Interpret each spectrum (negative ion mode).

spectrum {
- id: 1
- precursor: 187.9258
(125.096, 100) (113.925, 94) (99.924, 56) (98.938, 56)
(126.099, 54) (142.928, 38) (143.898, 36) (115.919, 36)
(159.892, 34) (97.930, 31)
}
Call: Likely inorganic or metal-containing ion. tR 3.2 min. Energy setting: 21.5.

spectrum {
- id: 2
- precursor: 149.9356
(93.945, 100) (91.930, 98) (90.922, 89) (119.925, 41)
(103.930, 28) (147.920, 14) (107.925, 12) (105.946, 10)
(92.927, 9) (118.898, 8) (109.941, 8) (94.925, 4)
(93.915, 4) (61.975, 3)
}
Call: Likely inorganic or metal-containing ion. tR 3.2 min. Energy setting: 21.5.

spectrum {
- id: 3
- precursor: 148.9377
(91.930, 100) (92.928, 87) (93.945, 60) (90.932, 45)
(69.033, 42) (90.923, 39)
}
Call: Likely inorganic or metal-containing ion. The spectrum may be mixed. tR 3.2 min. Energy setting: 21.5.

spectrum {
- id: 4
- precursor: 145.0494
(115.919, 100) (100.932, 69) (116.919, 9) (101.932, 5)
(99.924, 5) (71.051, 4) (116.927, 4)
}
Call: Likely inorganic or metal-containing ion. The spectrum may be mixed. tR 3.2 min. Energy setting: 21.5.

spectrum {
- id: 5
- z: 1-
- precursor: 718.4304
(658.406, 100) [C34H61NO9P-] (279.233, 86) [C18H31O2-] (171.102, 61) [C9H15O3-] (650.612, 10)
(462.969, 9) (323.133, 8)
}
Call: Tentative composition C36H65NO11P-. tR 3.2 min. Energy setting: 21.5.

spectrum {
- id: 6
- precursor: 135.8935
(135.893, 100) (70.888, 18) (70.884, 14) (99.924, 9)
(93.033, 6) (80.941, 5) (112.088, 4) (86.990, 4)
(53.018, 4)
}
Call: Likely inorganic or metal-containing ion. tR 3.2 min. Energy setting: 21.5.

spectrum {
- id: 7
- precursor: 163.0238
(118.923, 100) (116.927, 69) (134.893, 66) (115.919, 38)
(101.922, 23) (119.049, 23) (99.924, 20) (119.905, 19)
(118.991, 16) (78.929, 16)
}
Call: Likely inorganic or metal-containing ion. tR 3.2 min. Energy setting: 21.5.

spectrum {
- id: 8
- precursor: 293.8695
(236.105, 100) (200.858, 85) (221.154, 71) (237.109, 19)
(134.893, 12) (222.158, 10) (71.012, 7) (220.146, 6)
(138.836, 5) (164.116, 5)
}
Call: Likely inorganic or metal-containing ion. The spectrum may be mixed. tR 3.2 min. Energy setting: 21.5.

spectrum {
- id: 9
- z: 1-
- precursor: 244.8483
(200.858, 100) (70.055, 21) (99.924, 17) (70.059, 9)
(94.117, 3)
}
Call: Likely inorganic or metal-containing ion. This scan alone may not settle the call. tR 3.2 min. Energy setting: 21.5.

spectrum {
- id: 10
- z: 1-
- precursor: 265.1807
(219.175, 100) [C15H23O-]
}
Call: Ion formula C16H25O3-; adduct and structure open. This scan alone may not settle the call. tR 3.2 min. Energy setting: 21.5.

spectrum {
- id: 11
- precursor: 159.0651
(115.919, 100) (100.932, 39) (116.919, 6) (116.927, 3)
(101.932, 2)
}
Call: Likely inorganic or metal-containing ion. The spectrum may be mixed. tR 3.2 min. Energy setting: 21.5.

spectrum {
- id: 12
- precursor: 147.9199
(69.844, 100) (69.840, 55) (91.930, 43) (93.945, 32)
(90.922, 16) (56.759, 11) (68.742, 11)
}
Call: Likely inorganic or metal-containing ion. This scan alone may not settle the call. tR 3.2 min. Energy setting: 21.5.

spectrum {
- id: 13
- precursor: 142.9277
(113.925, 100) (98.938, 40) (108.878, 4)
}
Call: Likely inorganic or metal-containing ion. This scan alone may not settle the call. tR 3.3 min. Energy setting: 21.5.

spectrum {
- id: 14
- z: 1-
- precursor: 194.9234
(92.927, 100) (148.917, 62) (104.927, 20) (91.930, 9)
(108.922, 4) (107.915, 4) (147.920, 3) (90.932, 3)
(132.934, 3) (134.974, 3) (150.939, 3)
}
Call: Likely inorganic or metal-containing ion. tR 3.2 min. Energy setting: 21.5.

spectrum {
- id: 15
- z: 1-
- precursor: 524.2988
(524.298, 100) [C24H47NO9P- (precursor)] (255.232, 73) [C16H31O2-] (478.257, 8) [C22H41NO8P-] (511.177, 5)
(351.050, 5) (89.120, 4) (136.917, 4) (225.970, 4)
}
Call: Ion formula C24H47NO9P-; adduct and structure open. Likely class: Glycerophospholipids. This scan alone may not settle the call. tR 3.2 min. Energy setting: 21.5.

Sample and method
Species: Solanum lycopersicum
Instrument: Thermo Q Exactive Plus Orbitrap
Preparation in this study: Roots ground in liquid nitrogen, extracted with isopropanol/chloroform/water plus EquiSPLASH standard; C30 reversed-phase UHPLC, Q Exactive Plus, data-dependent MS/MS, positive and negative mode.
Sample: extract: isopropanol/chloroform/methanol lipid extraction; method: C30 reversed phase, negative mode; treatment: control (no waterlogging); strain: Moneymaker; material: roots
Title: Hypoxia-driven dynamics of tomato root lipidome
